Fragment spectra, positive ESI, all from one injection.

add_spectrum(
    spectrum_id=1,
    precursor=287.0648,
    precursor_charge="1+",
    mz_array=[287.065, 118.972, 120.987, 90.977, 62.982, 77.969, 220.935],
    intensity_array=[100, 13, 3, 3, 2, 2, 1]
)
Likely inorganic or metal-containing ion. Retention 258 s.

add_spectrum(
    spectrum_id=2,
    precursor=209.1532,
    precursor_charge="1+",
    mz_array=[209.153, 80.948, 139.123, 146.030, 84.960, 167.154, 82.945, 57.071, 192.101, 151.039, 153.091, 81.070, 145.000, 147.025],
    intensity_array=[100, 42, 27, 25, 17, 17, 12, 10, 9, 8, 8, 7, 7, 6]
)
Composition C13H21O2+; not identified further. A better scan would help confirm this. Some main peaks are unassigned, so the spectrum may be mixed. Retention 259 s.

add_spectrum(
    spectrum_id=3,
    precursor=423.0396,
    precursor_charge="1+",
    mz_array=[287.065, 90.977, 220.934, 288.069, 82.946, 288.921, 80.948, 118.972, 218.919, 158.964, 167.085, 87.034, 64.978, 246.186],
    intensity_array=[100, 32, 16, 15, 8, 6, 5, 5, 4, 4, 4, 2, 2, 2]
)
Likely inorganic or metal-containing ion. Retention 259 s.

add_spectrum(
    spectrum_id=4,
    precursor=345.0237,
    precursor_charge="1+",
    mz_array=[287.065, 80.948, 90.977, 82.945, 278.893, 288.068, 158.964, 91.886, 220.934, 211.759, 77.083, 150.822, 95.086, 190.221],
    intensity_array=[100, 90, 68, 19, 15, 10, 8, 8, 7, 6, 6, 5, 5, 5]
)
Likely inorganic or metal-containing ion. Retention 259 s.

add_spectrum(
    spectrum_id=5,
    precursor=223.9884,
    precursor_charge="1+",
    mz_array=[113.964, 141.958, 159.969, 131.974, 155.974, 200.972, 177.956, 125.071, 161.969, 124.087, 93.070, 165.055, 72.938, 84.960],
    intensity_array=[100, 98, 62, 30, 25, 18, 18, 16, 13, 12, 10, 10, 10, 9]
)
Likely inorganic or metal-containing ion. Retention 261 s.

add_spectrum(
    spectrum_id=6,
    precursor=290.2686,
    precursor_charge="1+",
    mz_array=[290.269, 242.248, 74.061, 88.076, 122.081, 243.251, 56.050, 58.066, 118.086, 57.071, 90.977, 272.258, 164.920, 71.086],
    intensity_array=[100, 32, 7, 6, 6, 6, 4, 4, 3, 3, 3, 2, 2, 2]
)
Likely formula C16H35NO3 ([M+H]+, ion C16H36NO3+). Retention 262 s.
Annotated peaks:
- 290.269 C16H36NO3+ (precursor)
- 272.258 C16H34NO2+ (H2O lost)
- 242.248 C15H32NO+ (CH4O2 lost)
- 122.081 C4H12NO3+
- 118.086 C5H12NO2+
- 88.076 C4H10NO+
- 74.061 C3H8NO+
- 71.086 C5H11+
- 58.066 C3H8N+
- 57.071 C4H9+
- 56.050 C3H6N+
Structure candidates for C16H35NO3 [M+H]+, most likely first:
- N,N-bis(2-hydroxyethyl)dodecan-1-amine oxide, CCCCCCCCCCCC[N+]([O-])(CCO)CCO: 0.49
- something else: 0.51

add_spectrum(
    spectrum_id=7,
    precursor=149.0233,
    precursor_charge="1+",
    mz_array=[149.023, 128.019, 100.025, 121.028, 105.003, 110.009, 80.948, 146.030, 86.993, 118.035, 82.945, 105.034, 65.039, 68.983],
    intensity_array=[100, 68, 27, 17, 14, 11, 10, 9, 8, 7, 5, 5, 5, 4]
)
Composition C8H5O3+; not identified further. Some main peaks are unassigned, so the spectrum may be mixed. Retention 263 s.

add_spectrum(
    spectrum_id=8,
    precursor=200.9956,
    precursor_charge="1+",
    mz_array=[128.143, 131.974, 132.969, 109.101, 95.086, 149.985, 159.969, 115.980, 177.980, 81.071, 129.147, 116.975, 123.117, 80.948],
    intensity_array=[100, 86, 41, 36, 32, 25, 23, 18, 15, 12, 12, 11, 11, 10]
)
Likely inorganic or metal-containing ion. Retention 264 s.

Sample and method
Organism: Homo sapiens
MS platform: Q Exactive
Study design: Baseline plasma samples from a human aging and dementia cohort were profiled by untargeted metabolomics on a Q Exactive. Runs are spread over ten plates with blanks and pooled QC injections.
This injection: material: blood plasma
Study: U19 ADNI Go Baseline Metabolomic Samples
